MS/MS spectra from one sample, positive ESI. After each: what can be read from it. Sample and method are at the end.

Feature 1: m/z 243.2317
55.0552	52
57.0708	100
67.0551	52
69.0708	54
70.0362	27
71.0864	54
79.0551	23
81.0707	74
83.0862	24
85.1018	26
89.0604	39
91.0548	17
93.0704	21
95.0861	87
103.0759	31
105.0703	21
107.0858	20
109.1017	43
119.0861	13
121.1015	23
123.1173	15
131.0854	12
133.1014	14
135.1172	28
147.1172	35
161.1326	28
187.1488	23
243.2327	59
Tentatively Pentadecanoic acid, CCCCCCCCCCCCCCC(=O)O or a related isomer (C15H30O2, [M+H]+). Class: Fatty Acyls. RT = 0.1 min.
Annotated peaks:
55.0552 = C4H7+
57.0708 = C4H9+
67.0551 = C5H7+
69.0708 = C5H9+
71.0864 = C5H11+
79.0551 = C6H7+
81.0707 = C6H9+
83.0862 = C6H11+
85.1018 = C6H13+
93.0704 = C7H9+
95.0861 = C7H11+
103.0759 = C5H11O2+
107.0858 = C8H11+
109.1017 = C8H13+
121.1015 = C9H13+
123.1173 = C9H15+
243.2327 = C15H31O2+ precursor
Ranked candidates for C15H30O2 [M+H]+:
Pentadecanoic acid, CCCCCCCCCCCCCCC(=O)O (17%)
something else (83%)

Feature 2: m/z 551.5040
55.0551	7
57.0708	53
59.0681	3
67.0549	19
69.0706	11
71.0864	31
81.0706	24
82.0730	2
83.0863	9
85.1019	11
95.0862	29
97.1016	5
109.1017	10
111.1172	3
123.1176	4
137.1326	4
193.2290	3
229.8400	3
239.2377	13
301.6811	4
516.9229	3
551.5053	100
Ion formula probably C35H67O4+. RT = 0.1 min.
Annotated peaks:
55.0551 = C4H7+
57.0708 = C4H9+
67.0549 = C5H7+
69.0706 = C5H9+
71.0864 = C5H11+
81.0706 = C6H9+
83.0863 = C6H11+
85.1019 = C6H13+
95.0862 = C7H11+
97.1016 = C7H13+
109.1017 = C8H13+
111.1172 = C8H15+
123.1176 = C9H15+
137.1326 = C10H17+
239.2377 = C16H31O+
551.5053 = C35H67O4+ precursor

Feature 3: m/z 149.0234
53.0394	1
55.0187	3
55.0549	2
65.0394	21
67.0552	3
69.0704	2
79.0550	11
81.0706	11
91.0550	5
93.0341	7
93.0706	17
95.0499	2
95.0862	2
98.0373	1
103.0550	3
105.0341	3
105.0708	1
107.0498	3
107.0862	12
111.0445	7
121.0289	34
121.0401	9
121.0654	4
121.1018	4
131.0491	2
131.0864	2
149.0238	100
The ion is C8H5O3+. RT = 0.2 min

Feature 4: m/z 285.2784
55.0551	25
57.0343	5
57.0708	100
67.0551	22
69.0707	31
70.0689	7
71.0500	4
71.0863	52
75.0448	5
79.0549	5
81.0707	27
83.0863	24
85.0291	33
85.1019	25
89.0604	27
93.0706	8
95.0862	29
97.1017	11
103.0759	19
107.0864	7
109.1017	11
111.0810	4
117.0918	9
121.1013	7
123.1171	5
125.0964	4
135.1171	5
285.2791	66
Tentatively stearic acid, CCCCCCCCCCCCCCCCCC(=O)O or a related isomer (C18H36O2, [M+H]+). Class: Fatty Acyls. RT = 0.2 min.
Annotated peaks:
55.0551 = C4H7+
57.0343 = C3H5O+
57.0708 = C4H9+
67.0551 = C5H7+
69.0707 = C5H9+
71.0500 = C4H7O+
71.0863 = C5H11+
75.0448 = C3H7O2+
79.0549 = C6H7+
81.0707 = C6H9+
83.0863 = C6H11+
85.1019 = C6H13+
93.0706 = C7H9+
95.0862 = C7H11+
97.1017 = C7H13+
103.0759 = C5H11O2+
107.0864 = C8H11+
109.1017 = C8H13+
111.0810 = C7H11O+
117.0918 = C6H13O2+
121.1013 = C9H13+
123.1171 = C9H15+
125.0964 = C8H13O+
135.1171 = C10H15+
285.2791 = C18H37O2+ precursor
Ranked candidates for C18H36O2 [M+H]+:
stearic acid, CCCCCCCCCCCCCCCCCC(=O)O (51%)
ethyl hexadecanoate, CCCCCCCCCCCCCCCC(=O)OCC (6%)
something else (43%)

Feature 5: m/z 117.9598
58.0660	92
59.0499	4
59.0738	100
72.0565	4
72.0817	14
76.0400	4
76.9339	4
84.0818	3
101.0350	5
Unknown. RT = 0.2 min

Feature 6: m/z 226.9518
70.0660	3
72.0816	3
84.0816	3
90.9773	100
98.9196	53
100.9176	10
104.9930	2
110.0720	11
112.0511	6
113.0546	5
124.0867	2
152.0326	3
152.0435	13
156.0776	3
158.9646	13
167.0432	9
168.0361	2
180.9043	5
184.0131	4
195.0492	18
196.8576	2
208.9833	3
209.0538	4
Likely inorganic or metal-containing ion. A better scan would help confirm this. RT = 0.3 min

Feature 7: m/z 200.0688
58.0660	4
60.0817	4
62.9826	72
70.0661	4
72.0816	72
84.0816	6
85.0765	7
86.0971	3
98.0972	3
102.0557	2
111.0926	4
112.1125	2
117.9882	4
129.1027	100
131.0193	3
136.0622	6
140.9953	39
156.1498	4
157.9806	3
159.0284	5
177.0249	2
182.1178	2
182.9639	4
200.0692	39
Neutral losses: C3H9N to 140.9953. By mass alone: 85.0765 C4H9N2+, 72.0816 C4H10N+. RT = 0.3 min

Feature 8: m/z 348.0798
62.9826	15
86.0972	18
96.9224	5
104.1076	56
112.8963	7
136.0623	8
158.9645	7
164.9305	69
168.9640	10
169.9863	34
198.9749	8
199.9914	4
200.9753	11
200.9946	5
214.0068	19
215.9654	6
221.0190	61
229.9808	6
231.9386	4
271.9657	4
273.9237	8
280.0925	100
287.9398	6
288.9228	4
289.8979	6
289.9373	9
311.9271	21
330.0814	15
By mass alone: 104.1076 C5H14NO+, 86.0972 C5H12N+. Commonly read as 104.1076 (choline), 86.0972 (leucine or isoleucine immonium), though other structures fit. RT = 0.3 min

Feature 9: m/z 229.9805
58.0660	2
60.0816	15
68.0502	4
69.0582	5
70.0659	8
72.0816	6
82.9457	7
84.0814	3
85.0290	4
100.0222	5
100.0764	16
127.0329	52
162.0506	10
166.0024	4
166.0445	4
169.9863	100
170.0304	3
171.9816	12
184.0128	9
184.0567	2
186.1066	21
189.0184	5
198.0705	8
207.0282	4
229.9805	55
Unassigned. RT = 0.3 min

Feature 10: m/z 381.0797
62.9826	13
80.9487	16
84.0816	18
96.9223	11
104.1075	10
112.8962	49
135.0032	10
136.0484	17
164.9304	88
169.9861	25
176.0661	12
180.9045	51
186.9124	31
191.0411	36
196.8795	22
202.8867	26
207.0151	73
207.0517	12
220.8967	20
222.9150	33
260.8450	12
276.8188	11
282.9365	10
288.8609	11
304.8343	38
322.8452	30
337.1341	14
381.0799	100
Likely inorganic or metal-containing ion. RT = 0.3 min

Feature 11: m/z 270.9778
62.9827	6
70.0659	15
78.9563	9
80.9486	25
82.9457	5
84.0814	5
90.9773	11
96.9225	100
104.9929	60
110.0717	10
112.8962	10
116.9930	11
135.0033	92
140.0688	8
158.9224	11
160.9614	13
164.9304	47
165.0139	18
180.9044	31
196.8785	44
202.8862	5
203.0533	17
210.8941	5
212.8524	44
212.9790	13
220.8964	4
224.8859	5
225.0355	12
By mass alone: 70.0659 C4H8N+. RT = 0.3 min

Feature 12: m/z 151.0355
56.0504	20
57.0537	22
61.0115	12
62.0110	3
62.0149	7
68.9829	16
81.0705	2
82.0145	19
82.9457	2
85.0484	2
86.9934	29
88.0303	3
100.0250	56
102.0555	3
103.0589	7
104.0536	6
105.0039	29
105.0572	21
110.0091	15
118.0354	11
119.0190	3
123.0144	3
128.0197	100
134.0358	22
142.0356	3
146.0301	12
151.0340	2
Reads as magnesium adduct ion (MgC5H7N2O2+). RT = 0.3 min

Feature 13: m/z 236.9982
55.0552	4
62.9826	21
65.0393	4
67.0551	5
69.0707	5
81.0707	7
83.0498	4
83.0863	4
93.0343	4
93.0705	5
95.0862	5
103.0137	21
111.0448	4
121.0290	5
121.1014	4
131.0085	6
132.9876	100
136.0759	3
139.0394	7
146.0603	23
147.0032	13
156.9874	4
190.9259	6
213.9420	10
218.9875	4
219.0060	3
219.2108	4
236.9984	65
No annotation. RT = 0.4 min

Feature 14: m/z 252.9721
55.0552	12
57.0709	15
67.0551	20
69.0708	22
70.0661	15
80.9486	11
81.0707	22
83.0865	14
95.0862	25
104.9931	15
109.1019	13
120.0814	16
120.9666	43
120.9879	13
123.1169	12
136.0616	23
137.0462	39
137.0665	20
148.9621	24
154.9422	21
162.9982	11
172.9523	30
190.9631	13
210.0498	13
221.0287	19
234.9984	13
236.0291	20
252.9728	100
Unknown. RT = 0.4 min

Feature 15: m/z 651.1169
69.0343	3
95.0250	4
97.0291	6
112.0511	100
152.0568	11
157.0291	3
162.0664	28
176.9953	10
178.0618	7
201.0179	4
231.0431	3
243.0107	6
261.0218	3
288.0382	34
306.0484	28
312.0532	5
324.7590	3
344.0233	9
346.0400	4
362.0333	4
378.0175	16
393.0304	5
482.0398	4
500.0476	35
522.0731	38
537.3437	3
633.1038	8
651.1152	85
By mass alone: 112.0511 C4H6N3O+, 97.0291 C5H5O2+. RT = 0.4 min

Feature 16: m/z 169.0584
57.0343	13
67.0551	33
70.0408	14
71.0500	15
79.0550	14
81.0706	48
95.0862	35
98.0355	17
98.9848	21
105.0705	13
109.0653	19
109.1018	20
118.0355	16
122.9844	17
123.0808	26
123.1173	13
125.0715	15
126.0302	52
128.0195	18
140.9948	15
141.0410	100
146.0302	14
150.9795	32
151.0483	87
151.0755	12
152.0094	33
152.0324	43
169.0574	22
Ion C5H10N2NaO3+, likely [M+Na]+ of C5H10N2O3; structure open. RT = 0.5 min

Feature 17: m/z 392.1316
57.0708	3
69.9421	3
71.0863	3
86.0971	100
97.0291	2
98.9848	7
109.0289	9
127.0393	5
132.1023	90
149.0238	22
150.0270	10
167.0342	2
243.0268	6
By mass alone: 109.0289 C6H5O2+, 86.0971 C5H12N+. Commonly read as 86.0971 (leucine or isoleucine immonium), though other structures fit. Tentative formulas, best first: C17H23NNaO8+ 0.16. RT = 0.5 min

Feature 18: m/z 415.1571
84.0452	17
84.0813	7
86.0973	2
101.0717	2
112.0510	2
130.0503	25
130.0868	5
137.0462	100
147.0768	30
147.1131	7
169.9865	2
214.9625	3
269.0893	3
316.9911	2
By mass alone: 147.1131 C6H15N2O2+, 147.0768 C5H11N2O3+, 130.0503 C5H8NO3+, 84.0813 C5H10N+, 84.0452 C4H6NO+. Commonly read as 84.0452 (glutamate or glutamine fragment), though other structures fit. Tentative formulas, best first: C15H23N6O8+ 0.34. RT = 0.5 min

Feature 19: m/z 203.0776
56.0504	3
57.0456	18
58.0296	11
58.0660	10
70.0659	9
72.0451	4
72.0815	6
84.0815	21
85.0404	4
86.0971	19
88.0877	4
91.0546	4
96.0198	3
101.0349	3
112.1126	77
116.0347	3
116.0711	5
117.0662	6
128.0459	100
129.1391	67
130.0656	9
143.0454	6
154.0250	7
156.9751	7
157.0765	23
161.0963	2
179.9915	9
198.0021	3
Neutral losses: C2H5NO2 to 128.0459. By mass alone: 143.0454 C5H7N2O3+, 130.0656 C9H8N+, 117.0662 C4H9N2O2+, 58.0296 C2H4NO+, 57.0456 C2H5N2+. RT = 0.5 min

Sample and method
Organism: Mus musculus
Mass spectrometer: Q Exactive Plus
Health: influenza
Latitude and longitude as deposited: 35.19 N, 97.44 W
Extract: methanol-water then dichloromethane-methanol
Treatment: influenza A virus infection
Method: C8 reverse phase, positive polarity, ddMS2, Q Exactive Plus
Material: lung tissue
Dataset: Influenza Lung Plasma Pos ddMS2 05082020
